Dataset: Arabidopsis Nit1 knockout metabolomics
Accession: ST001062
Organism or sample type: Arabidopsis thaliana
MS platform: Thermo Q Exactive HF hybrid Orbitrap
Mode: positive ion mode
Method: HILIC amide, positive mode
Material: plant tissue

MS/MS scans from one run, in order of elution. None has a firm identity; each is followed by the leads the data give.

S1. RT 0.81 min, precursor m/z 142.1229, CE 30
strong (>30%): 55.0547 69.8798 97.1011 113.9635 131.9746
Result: Best ion formula, uncertain: C8H16NO+. Possibly formed in the source.

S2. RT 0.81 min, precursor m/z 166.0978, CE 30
strong (>30%): 124.0871 [C6H10N3+ loss of C2H2O] 166.0979 [C8H12N3O+ precursor]
medium (5-30%): 125.0709 [C6H9N2O+ loss of C2H3N]
weak (<5%): 120.0807
Result: Ion C8H12N3O+, likely [M+H]+ of C8H11N3O; structure open.

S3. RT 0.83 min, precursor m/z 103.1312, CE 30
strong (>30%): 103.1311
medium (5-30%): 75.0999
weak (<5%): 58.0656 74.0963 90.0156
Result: Composition C6H16N+; not identified further. What was isolated is the M+1 isotope of that ion.

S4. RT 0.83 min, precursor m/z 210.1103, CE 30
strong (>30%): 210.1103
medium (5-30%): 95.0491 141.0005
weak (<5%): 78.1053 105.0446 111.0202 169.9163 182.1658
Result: Composition C9H17NNaO3+; not identified further. Another ion of the same compound would help confirm this.

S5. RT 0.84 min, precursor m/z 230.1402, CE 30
strong (>30%): 230.1402 [C12H16N5+ precursor]
weak (<5%): 124.0868 [C6H10N3+] 148.0875 [C8H10N3+ loss of C4H6N2]
Result: Composition C12H16N5+; not identified further. Class: Diazines. This scan alone may not settle the call.

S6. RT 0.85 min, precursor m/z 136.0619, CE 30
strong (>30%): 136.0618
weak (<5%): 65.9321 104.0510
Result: Composition C5H6N5+; not identified further. This scan alone may not settle the call.

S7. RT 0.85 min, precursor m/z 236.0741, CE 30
strong (>30%): 219.0476 [C12H11O2S+ loss of NH3]
medium (5-30%): 128.9572 141.0009 [C6H5O2S+ loss of C6H9N] 158.9868 216.9794 225.1606
Result: Best ion formula, uncertain: C12H14NO2S+.

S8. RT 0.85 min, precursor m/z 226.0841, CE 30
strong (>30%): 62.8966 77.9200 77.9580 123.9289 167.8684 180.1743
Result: Composition C9H17KNO3+; not identified further. Another ion of the same compound would help confirm this.

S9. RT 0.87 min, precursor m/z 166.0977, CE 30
strong (>30%): 124.0871 [C6H10N3+ loss of C2H2O] 166.0979 [C8H12N3O+ precursor]
medium (5-30%): 125.0718 [C6H9N2O+ loss of C2H3N]
weak (<5%): 120.0813
Result: Ion C8H12N3O+, likely [M+H]+ of C8H11N3O; structure open.

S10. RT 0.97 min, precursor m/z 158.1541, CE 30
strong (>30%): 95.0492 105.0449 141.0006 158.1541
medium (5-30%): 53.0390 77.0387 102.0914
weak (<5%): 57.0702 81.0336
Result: Best ion formula, uncertain: C9H20NO+. This scan alone may not settle the call. Some main peaks are unassigned, so the spectrum may be mixed.

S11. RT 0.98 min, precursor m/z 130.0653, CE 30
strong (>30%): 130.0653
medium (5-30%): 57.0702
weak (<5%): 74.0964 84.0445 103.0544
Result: Best ion formula, uncertain: C9H8N+.

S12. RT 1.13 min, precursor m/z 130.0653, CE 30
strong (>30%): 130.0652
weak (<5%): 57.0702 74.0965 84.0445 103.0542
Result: Best ion formula, uncertain: C9H8N+.

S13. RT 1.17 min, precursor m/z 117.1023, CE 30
strong (>30%): 72.0445 [C3H6NO+ loss of C2H7N]
medium (5-30%): 59.0494 [C3H7O+ loss of C2H6N2] 89.0421 89.0793 117.1022 [C5H13N2O+ precursor]
weak (<5%): 69.0337 70.0652 71.0686 75.0265
Result: Likely Tetramethylurea, CN(C)C(=O)N(C)C (C5H12N2O, [M+H]+). Class: Organic carbonic acids and derivatives.
Possible structures for C5H12N2O [M+H]+ (probability): 0.75 Tetramethylurea, CN(C)C(=O)N(C)C | 0.25 something else

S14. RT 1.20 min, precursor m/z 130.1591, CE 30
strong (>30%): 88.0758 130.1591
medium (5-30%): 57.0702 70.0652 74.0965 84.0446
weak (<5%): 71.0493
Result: Composition C8H20N+; not identified further. The spectrum may be mixed.

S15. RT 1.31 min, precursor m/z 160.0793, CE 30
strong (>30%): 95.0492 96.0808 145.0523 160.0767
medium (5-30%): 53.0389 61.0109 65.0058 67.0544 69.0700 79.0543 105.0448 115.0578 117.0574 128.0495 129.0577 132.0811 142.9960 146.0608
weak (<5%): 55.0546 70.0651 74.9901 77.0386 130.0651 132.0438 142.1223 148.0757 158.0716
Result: Mass differences fit CH3NO to 115.0578. Low-mass fragments fit 96.0808 C6H10N+, 70.0651 C4H8N+, 69.0700 C5H9+, 67.0544 C5H7+, 53.0389 C4H5+. Formula: undetermined. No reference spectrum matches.

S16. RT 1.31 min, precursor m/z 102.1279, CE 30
strong (>30%): 102.1278 [C6H16N+ precursor]
medium (5-30%): 58.0654 [C3H8N+ loss of C3H8] 60.0447 74.0965 [C4H12N+ loss of C2H4]
weak (<5%): 56.0498 60.0811 72.0809 [C4H10N+ loss of C2H6] 85.0286
Result: [M+H]+ of C6H15N; best candidate, uncertain: Triethylamine, CCN(CC)CC. Class: Organonitrogen compounds.
Possible structures for C6H15N [M+H]+ (probability): 0.69 Triethylamine, CCN(CC)CC | 0.05 hexylamine, CCCCCCN | 0.26 something else
